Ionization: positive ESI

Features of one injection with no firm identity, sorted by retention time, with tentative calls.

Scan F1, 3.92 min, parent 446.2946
strong (>30%): 104.053 [C4H10NS+] 118.086 [C5H12NO2+] 133.032 [C5H9O2S+] 150.058 [C5H12NO2S+]
medium (5-30%): 56.050 [C3H6N+] 81.070 [C6H9+] 93.070 [C7H9+] 95.086 [C7H11+] 97.065 [C6H9O+] 102.055 [C4H8NO2+] 107.086 [C8H11+] 109.101 [C8H13+] 121.101 [C9H13+] 145.102 [C11H13+] 147.117 [C11H15+] 157.102 [C12H13+] 159.117 [C12H15+]
weak (<5%): 55.055 [C4H7+] 67.055 69.070 [C5H9+] 83.049 [C5H7O+] 87.026 [C4H7S+] 109.065 [C7H9O+] 114.066 119.085 123.081 123.117 131.086 [C10H11+] 133.101 [C10H13+] 136.062 143.086 [C11H11+] 161.133 [C12H17+] 173.132 193.133 253.195 271.205
-> Likely formula C23H43NO5S ([M+H]+, ion C23H44NO5S+). Class: Carboxylic acids and derivatives.

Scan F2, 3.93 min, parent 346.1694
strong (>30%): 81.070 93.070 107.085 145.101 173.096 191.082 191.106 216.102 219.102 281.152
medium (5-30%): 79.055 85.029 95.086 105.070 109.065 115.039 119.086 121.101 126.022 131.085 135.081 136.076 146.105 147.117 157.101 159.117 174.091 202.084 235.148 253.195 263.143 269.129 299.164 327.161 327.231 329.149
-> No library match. No formula scored well. Low-mass fragments fit 159.117 C12H15+, 157.101 C12H13+, 147.117 C11H15+, 145.101 C11H13+, 136.076 C8H10NO+, 135.081 C9H11O+, 131.085 C10H11+, 121.101 C9H13+, 119.086 C9H11+, 115.039 C5H7O3+, 109.065 C7H9O+, 107.085 C8H11+, 105.070 C8H9+, 95.086 C7H11+, 93.070 C7H9+, 85.029 C4H5O2+, 81.070 C6H9+, 79.055 C6H7+.

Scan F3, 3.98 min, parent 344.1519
strong (>30%): 247.133 [C15H19O3+ loss of CH7NO2S] 281.120 [C15H21O3S+ loss of CH5NO2]
medium (5-30%): 81.070 [C6H9+] 93.070 [C7H9+] 95.086 [C7H11+] 107.086 [C8H11+] 109.101 [C8H13+] 119.086 [C9H11+] 121.101 [C9H13+] 124.076 [C7H10NO+] 133.102 [C10H13+] 145.101 [C11H13+] 159.117 [C12H15+] 173.133 [C13H17+] 201.128 [C14H17O+] 202.084 248.137 253.195 282.124 327.233 344.156 [C16H26NO5S+ precursor]
weak (<5%): 57.070 67.055 79.054 91.054 105.070 126.092 131.086 147.117 173.095 208.098 285.159 286.133 308.259 309.220 325.152
-> Best ion formula, uncertain: C16H26NO5S+. This scan alone may not settle the call.

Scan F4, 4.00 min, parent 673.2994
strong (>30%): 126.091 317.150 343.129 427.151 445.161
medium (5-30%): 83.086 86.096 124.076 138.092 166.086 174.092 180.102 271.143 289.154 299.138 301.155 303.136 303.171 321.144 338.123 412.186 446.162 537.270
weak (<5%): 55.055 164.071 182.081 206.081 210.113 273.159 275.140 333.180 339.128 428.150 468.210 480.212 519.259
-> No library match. No formula scored well. Low-mass fragments fit 138.092 C8H12NO+, 126.091 C7H12NO+, 124.076 C7H10NO+, 86.096 C5H12N+, 83.086 C6H11+.

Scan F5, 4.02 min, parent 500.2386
strong (>30%): 345.145 [C18H21N2O5+] 363.156 [C18H23N2O6+]
medium (5-30%): 81.070 [C6H9+] 107.085 [C8H11+] 126.022 138.092 [C8H12NO+] 164.071 [C9H10NO2+] 182.081 [C9H12NO3+] 194.081 [C10H12NO3+] 303.133 [C16H19N2O4+] 346.149 375.155 [C19H23N2O6+]
weak (<5%): 55.039 78.023 86.909 93.070 95.086 [C7H11+] 123.117 131.086 [C10H11+] 133.101 [C10H13+] 135.116 [C10H15+] 159.117 [C12H15+] 162.112 173.132 180.102 [C10H14NO2+] 185.131 196.097 209.133 215.258 241.197 285.123 327.134 338.257 364.159 411.289 463.278
-> Best ion formula, uncertain: C26H34N3O7+. Another ion of the same compound would help confirm this.

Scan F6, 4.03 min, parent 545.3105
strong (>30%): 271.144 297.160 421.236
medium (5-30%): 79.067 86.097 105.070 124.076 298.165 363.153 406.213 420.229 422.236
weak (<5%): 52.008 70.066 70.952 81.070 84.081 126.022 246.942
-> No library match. No formula scored well. Low-mass fragments fit 124.076 C7H10NO+, 105.070 C8H9+, 86.097 C5H12N+.

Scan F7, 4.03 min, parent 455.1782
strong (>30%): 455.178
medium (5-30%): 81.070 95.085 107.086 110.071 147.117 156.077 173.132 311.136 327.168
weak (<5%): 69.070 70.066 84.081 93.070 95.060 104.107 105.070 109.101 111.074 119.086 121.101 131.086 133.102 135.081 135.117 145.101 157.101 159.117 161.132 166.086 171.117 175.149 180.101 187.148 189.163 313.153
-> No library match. No formula scored well. Low-mass fragments fit 173.132 C13H17+, 171.117 C13H15+, 161.132 C12H17+, 159.117 C12H15+, 157.101 C12H13+, 156.077 C6H10N3O2+, 147.117 C11H15+, 145.101 C11H13+, 135.117 C10H15+, 135.081 C9H11O+, 133.102 C10H13+, 131.086 C10H11+, 121.101 C9H13+, 119.086 C9H11+, 110.071 C5H8N3+, 109.101 C8H13+, 107.086 C8H11+, 105.070 C8H9+, 104.107 C5H14NO+, 95.085 C7H11+, 95.060 C5H7N2+, 93.070 C7H9+, 84.081 C5H10N+, 81.070 C6H9+, 70.066 C4H8N+, 69.070 C5H9+.

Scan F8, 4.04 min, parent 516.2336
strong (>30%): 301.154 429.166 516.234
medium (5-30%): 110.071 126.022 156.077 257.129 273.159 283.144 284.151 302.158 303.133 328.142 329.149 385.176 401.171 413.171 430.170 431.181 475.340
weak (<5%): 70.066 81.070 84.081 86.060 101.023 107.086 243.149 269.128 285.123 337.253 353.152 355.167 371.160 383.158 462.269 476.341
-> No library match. No formula scored well. Low-mass fragments fit 156.077 C6H10N3O2+, 110.071 C5H8N3+.

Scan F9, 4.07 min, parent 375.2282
strong (>30%): 157.061 219.175 [C15H23O+]
medium (5-30%): 111.055 220.178
weak (<5%): 107.086 156.077 158.065 203.143 232.095
-> Best ion formula, uncertain: C24H32NaO2+. Another ion of the same compound would help confirm this.

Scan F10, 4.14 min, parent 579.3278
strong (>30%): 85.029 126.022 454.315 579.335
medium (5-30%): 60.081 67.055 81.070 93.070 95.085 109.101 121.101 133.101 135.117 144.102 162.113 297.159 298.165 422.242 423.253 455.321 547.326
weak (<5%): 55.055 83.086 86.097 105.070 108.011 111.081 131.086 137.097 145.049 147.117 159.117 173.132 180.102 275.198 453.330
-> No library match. Tentative formulas, best first: C30H47N2O9+ 0.37. Low-mass fragments fit 162.113 C7H16NO3+, 144.102 C7H14NO2+, 135.117 C10H15+, 133.101 C10H13+, 121.101 C9H13+, 109.101 C8H13+, 95.085 C7H11+, 93.070 C7H9+, 85.029 C4H5O2+, 81.070 C6H9+, 67.055 C5H7+, 60.081 C3H10N+.

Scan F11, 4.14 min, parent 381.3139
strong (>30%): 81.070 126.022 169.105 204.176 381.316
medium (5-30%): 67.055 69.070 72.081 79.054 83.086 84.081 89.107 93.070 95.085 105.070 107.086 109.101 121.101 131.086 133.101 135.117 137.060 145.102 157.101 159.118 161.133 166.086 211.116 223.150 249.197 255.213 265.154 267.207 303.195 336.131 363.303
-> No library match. No formula scored well. Mass differences fit H2O to 363.303. Low-mass fragments fit 161.133 C12H17+, 159.118 C12H15+, 157.101 C12H13+, 145.102 C11H13+, 135.117 C10H15+, 133.101 C10H13+, 131.086 C10H11+, 121.101 C9H13+, 109.101 C8H13+, 107.086 C8H11+, 105.070 C8H9+, 95.085 C7H11+, 93.070 C7H9+, 89.107 C4H13N2+, 84.081 C5H10N+, 83.086 C6H11+, 81.070 C6H9+, 79.054 C6H7+, 72.081 C4H10N+, 69.070 C5H9+, 67.055 C5H7+.

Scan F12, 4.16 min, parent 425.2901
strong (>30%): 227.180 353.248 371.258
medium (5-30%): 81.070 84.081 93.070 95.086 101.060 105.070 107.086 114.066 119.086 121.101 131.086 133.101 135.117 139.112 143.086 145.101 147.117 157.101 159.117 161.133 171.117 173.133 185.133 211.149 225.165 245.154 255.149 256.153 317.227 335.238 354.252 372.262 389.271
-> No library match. No formula scored well. Mass differences fit 3 H2O to 371.258. Low-mass fragments fit 173.133 C13H17+, 171.117 C13H15+, 161.133 C12H17+, 159.117 C12H15+, 157.101 C12H13+, 147.117 C11H15+, 145.101 C11H13+, 143.086 C11H11+, 139.112 C9H15O+, 135.117 C10H15+, 133.101 C10H13+, 131.086 C10H11+, 121.101 C9H13+, 119.086 C9H11+, 114.066 C4H8N3O+, 107.086 C8H11+, 105.070 C8H9+, 101.060 C5H9O2+, 95.086 C7H11+, 93.070 C7H9+, 84.081 C5H10N+, 81.070 C6H9+.

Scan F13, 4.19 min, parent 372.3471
strong (>30%): 372.347 [C22H46NO3+ precursor]
medium (5-30%): 67.055 [C5H7+] 81.070 [C6H9+] 83.086 [C6H11+] 93.070 [C7H9+] 95.086 [C7H11+] 105.070 [C8H9+] 107.086 [C8H11+] 109.101 [C8H13+] 119.086 [C9H11+] 121.101 [C9H13+] 123.117 [C9H15+] 133.101 [C10H13+] 135.117 [C10H15+] 145.101 [C11H13+] 147.117 [C11H15+] 149.133 [C11H17+] 157.101 159.117 [C12H15+] 161.133 [C12H17+] 171.117 173.133 [C13H17+] 175.147 [C13H19+] 177.127 [C12H17O+] 185.132 313.215 331.226 353.247 354.250 355.262
weak (<5%): 55.055 [C4H7+] 126.092 [C7H12NO+] 131.086 [C10H11+] 149.096 [C10H13O+] 151.112 [C10H15O+] 253.193
-> Best ion formula, uncertain: C22H46NO3+.

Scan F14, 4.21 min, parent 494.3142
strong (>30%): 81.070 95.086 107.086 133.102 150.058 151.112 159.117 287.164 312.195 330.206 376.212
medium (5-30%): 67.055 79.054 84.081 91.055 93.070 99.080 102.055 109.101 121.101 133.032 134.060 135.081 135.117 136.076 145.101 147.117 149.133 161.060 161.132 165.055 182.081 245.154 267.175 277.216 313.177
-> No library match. No formula scored well. Low-mass fragments fit 161.132 C12H17+, 159.117 C12H15+, 151.112 C10H15O+, 149.133 C11H17+, 147.117 C11H15+, 145.101 C11H13+, 136.076 C8H10NO+, 135.117 C10H15+, 135.081 C9H11O+, 133.102 C10H13+, 121.101 C9H13+, 109.101 C8H13+, 107.086 C8H11+, 102.055 C4H8NO2+, 99.080 C6H11O+, 95.086 C7H11+, 93.070 C7H9+, 91.055 C7H7+, 84.081 C5H10N+, 81.070 C6H9+, 79.054 C6H7+, 67.055 C5H7+.

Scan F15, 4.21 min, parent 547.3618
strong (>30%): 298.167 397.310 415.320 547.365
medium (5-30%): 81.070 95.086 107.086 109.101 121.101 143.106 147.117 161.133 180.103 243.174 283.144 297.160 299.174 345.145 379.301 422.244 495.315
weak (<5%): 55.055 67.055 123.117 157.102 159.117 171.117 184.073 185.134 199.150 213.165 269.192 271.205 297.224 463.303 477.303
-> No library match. No formula scored well. Mass differences fit C5H8O4 to 415.320. Low-mass fragments fit 171.117 C13H15+, 161.133 C12H17+, 159.117 C12H15+, 157.102 C12H13+, 147.117 C11H15+, 123.117 C9H15+, 121.101 C9H13+, 109.101 C8H13+, 107.086 C8H11+, 95.086 C7H11+, 81.070 C6H9+, 67.055 C5H7+, 55.055 C4H7+.

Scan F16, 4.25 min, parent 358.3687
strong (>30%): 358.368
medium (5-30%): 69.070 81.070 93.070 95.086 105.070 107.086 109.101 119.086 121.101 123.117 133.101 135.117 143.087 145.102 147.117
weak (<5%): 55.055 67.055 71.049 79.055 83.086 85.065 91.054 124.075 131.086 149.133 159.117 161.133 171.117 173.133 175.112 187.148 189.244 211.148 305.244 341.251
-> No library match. Tentative formulas, best first: C22H48NO2+ 0.65. If right, neutral C22H47NO2, [M+H]+. Under C22H48NO2+: fragments: 149.133 C11H17+, 135.117 C10H15+, 123.117 C9H15+, 121.101 C9H13+, 109.101 C8H13+, 107.086 C8H11+, 95.086 C7H11+, 93.070 C7H9+, 85.065 C5H9O+, 83.086 C6H11+, 81.070 C6H9+, 79.055 C6H7+, 71.049 C4H7O+, 69.070 C5H9+, 67.055 C5H7+, 55.055 C4H7+.
